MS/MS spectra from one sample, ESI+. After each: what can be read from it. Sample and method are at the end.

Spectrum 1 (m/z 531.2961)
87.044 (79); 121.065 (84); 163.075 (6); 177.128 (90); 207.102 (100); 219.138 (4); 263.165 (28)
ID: Likely Cc1cc(CCC(=O)OCCOCCOCCOC(=O)CCc2cc(C)c(O)c(C(C)(C)C)c2)ccc1O (C30H42O8, [M+H]+). RT 653 s.
Possible structures for C30H42O8 [M+H]+ (probability): 0.72 Cc1cc(CCC(=O)OCCOCCOCCOC(=O)CCc2cc(C)c(O)c(C(C)(C)C)c2)ccc1O; 0.28 something else

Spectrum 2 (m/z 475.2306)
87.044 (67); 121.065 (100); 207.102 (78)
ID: Best ion formula, uncertain: C26H35O8+. RT 653 s.
Possible structures for C26H34O8 [M+H]+ (probability): 0.23 Cc1cc(CCC(=O)OCCOCCOCCOC(=O)CCc2ccc(O)c(C)c2)ccc1O; 0.05 COc1ccc(CCC(=O)OCCOCCOCCOC(=O)CCc2ccc(OC)cc2)cc1 (in silico); 0.72 something else

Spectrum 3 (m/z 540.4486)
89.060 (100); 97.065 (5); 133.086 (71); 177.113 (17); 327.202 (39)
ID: Tentatively CCCCCCCCCCCCCCOCCOCCOCCOCCOCCOCCOCCO or a related isomer (C28H58O8, [M+NH4]+). Class: Organooxygen compounds. RT 658 s.
Possible structures for C28H58O8 [M+NH4]+ (probability): 0.59 CCCCCCCCCCCCCCOCCOCCOCCOCCOCCOCCOCCO; 0.41 something else

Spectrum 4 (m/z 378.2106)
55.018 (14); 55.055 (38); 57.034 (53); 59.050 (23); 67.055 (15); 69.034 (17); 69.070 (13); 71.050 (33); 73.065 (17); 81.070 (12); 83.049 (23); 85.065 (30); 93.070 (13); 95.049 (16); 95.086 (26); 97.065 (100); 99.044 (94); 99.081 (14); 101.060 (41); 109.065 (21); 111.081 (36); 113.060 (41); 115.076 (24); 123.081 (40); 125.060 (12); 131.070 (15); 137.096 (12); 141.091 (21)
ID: Best ion formula, uncertain: C17H32NO8+. A better scan would help confirm this. RT 656 s.
Possible structures for C17H28O8 [M+NH4]+ (probability): 0.17 C(OCC(COCC1CO1)(COCC1CO1)COCC1CO1)C1CO1; 0.83 something else

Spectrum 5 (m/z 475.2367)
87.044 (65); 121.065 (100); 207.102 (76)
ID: Best ion formula, uncertain: C26H35O8+. RT 651 s.
Possible structures for C26H34O8 [M+H]+ (probability): 0.23 Cc1cc(CCC(=O)OCCOCCOCCOC(=O)CCc2ccc(O)c(C)c2)ccc1O; 0.05 COc1ccc(CCC(=O)OCCOCCOCCOC(=O)CCc2ccc(OC)cc2)cc1 (in silico); 0.72 something else

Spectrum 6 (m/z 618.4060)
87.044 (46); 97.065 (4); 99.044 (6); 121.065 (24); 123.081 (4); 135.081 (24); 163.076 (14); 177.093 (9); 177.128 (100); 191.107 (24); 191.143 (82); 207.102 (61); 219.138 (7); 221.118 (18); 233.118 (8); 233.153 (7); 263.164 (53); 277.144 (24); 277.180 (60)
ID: Likely formula C35H52O8 ([M+NH4]+, ion C35H56NO8+). RT 655 s.
Possible structures for C35H52O8 [M+NH4]+ (probability): 0.06 COc1c(C)cc(CCC(=O)OCCOCCOCCOC(=O)CCc2cc(C)c(O)c(C(C)(C)C)c2)cc1C(C)(C)C; 0.05 CCC(C)(C)c1cc(CCC(=O)OCCOCCOCCOC(=O)CCc2cc(C)c(O)c(C(C)(C)C)c2)cc(C)c1O (in silico); 0.03 Cc1cc(CCC(=O)OCCOCCOCCOC(=O)CCc2cc(C(C)(C)C)c(O)c(C)c2C)cc(C(C)(C)C)c1O (in silico); 0.86 something else

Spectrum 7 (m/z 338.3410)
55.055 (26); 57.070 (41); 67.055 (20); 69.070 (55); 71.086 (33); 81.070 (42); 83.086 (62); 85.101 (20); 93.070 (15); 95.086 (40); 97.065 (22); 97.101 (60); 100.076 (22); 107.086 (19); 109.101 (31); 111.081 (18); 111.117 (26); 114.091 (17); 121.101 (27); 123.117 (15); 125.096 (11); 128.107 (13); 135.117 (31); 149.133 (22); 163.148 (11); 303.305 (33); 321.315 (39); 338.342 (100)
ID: Losses from the precursor: NH3 to 321.315, H2O + NH3 to 303.305. A weak lead: FA 22:1 amide, C22H43NO, [M+H]+. RT 652 s.

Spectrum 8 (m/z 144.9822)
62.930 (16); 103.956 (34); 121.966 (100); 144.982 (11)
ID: Reads as inorganic or metal-containing ion. RT 654 s.

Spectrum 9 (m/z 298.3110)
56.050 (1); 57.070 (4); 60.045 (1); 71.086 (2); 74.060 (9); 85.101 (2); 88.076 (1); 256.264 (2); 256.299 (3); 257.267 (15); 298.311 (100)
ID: Losses from the precursor: C2H2O to 256.299, C3H6 to 256.264. Best ion formula, uncertain: C19H40NO+. RT 651 s.

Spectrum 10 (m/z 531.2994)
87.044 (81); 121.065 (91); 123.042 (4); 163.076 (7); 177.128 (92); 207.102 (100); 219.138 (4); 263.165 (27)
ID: Likely Cc1cc(CCC(=O)OCCOCCOCCOC(=O)CCc2cc(C)c(O)c(C(C)(C)C)c2)ccc1O (C30H42O8, [M+H]+). RT 655 s.
Possible structures for C30H42O8 [M+H]+ (probability): 0.72 Cc1cc(CCC(=O)OCCOCCOCCOC(=O)CCc2cc(C)c(O)c(C(C)(C)C)c2)ccc1O; 0.28 something else

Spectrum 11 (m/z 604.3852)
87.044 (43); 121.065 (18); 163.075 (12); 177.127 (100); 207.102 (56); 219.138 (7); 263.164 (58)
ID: [M+NH4]+ of C34H50O8; best candidate, uncertain: Cc1cc(CCC(=O)OCCOCCOCCOC(=O)CCc2cc(C)c(O)c(C(C)(C)C)c2)cc(C(C)(C)C)c1O. RT 656 s.
Possible structures for C34H50O8 [M+NH4]+ (probability): 0.58 Cc1cc(CCC(=O)OCCOCCOCCOC(=O)CCc2cc(C)c(O)c(C(C)(C)C)c2)cc(C(C)(C)C)c1O; 0.42 something else

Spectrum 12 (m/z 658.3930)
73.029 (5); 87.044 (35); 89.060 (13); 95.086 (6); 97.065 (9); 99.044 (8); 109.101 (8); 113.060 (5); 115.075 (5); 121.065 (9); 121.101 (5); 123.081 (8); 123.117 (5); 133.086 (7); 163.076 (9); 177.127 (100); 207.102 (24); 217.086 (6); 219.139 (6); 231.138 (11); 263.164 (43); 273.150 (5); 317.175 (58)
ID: Best ion formula, uncertain: C37H56NO9+. RT 653 s.

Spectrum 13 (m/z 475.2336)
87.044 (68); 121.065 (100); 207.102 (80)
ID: Best ion formula, uncertain: C26H35O8+. RT 652 s.
Possible structures for C26H34O8 [M+H]+ (probability): 0.23 Cc1cc(CCC(=O)OCCOCCOCCOC(=O)CCc2ccc(O)c(C)c2)ccc1O; 0.05 COc1ccc(CCC(=O)OCCOCCOCCOC(=O)CCc2ccc(OC)cc2)cc1 (in silico); 0.72 something else

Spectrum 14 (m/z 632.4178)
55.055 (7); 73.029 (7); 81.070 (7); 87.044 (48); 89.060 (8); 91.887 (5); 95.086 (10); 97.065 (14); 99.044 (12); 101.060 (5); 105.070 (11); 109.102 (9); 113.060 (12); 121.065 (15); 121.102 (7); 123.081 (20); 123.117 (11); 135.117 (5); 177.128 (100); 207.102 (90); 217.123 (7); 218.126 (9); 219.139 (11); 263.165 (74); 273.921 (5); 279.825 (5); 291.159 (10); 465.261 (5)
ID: Best ion formula, uncertain: C36H58NO8+. A better scan would help confirm this. RT 650 s.
Possible structures for C36H54O8 [M+NH4]+ (probability): 0.10 Cc1cc(CCC(=O)OCCOCCCCOCCOC(=O)CCc2cc(C)c(O)c(C(C)(C)C)c2)cc(C(C)(C)C)c1O (in silico); 0.90 something else

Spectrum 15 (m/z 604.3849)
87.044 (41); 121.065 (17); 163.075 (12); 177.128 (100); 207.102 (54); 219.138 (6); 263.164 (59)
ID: [M+NH4]+ of C34H50O8; best candidate, uncertain: Cc1cc(CCC(=O)OCCOCCOCCOC(=O)CCc2cc(C)c(O)c(C(C)(C)C)c2)cc(C(C)(C)C)c1O. Class: Benzene and substituted derivatives. RT 650 s.
Possible structures for C34H50O8 [M+NH4]+ (probability): 0.58 Cc1cc(CCC(=O)OCCOCCOCCOC(=O)CCc2cc(C)c(O)c(C(C)(C)C)c2)cc(C(C)(C)C)c1O; 0.42 something else

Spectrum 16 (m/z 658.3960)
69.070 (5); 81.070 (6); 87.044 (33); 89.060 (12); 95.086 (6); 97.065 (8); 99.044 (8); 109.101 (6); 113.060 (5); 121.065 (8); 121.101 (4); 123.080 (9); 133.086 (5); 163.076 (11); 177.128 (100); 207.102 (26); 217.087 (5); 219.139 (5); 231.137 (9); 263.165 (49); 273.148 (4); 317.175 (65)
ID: Best ion formula, uncertain: C37H56NO9+. RT 656 s.

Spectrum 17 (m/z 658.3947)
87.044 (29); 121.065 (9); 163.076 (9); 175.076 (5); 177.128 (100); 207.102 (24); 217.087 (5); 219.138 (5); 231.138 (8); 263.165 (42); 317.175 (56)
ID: Best ion formula, uncertain: C37H56NO9+. RT 661 s.

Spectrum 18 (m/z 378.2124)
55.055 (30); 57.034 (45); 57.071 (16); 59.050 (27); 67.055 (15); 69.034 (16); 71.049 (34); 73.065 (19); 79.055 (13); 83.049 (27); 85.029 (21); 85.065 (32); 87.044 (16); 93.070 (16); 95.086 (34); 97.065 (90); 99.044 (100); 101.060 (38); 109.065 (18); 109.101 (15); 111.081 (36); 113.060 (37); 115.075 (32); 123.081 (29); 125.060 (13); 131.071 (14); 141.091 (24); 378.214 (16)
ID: Best ion formula, uncertain: C17H32NO8+. A better scan would help confirm this. RT 662 s.
Possible structures for C17H28O8 [M+NH4]+ (probability): 0.19 C(OCC(COCC1CO1)(COCC1CO1)COCC1CO1)C1CO1; 0.81 something else

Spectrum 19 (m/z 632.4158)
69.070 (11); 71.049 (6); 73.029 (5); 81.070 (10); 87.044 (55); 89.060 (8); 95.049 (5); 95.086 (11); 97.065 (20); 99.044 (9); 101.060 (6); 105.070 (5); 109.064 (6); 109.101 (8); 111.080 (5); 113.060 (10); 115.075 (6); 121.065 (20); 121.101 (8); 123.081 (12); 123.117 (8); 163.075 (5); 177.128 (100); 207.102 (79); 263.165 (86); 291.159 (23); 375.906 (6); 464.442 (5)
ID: Best ion formula, uncertain: C36H58NO8+. A better scan would help confirm this. RT 651 s.
Possible structures for C36H54O8 [M+NH4]+ (probability): 0.10 Cc1cc(CCC(=O)OCCOCCCCOCCOC(=O)CCc2cc(C)c(O)c(C(C)(C)C)c2)cc(C(C)(C)C)c1O (in silico); 0.90 something else

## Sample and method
MS platform: Q Exactive
Run type: blank
Dataset: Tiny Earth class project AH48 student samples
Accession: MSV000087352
